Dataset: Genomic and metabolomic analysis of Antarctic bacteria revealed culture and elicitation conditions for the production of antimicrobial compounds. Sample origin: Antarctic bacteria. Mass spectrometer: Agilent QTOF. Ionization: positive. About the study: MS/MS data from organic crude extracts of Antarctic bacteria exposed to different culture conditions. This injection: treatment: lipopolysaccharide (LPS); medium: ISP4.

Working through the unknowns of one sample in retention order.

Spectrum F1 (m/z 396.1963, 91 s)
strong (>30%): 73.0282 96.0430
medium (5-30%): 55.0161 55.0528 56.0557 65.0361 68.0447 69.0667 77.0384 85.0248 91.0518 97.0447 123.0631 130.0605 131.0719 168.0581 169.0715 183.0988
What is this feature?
By mass alone: 77.0384 C6H5+, 73.0282 C3H5O2+, 55.0528 C4H7+, 55.0161 C3H3O+. Formula: undetermined. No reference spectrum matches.

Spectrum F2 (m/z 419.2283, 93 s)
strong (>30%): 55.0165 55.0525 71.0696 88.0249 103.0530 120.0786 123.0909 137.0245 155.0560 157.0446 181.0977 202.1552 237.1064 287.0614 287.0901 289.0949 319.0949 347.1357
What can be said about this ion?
By mass alone: 55.0525 C4H7+, 55.0165 C3H3O+. Formula: undetermined. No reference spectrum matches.

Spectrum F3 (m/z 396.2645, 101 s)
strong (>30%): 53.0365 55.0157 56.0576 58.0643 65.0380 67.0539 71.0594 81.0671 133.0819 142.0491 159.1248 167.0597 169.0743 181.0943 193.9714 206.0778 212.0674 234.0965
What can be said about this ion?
By mass alone: 71.0594 C3H7N2+, 58.0643 C3H8N+. Formula: undetermined. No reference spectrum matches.

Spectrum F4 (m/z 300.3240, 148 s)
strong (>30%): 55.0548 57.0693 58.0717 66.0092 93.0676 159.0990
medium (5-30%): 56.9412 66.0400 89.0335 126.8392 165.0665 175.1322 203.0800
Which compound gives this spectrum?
Tentative composition C19H42NO+. This scan alone may not settle the call. Much of the strong signal is not assigned to this ion.
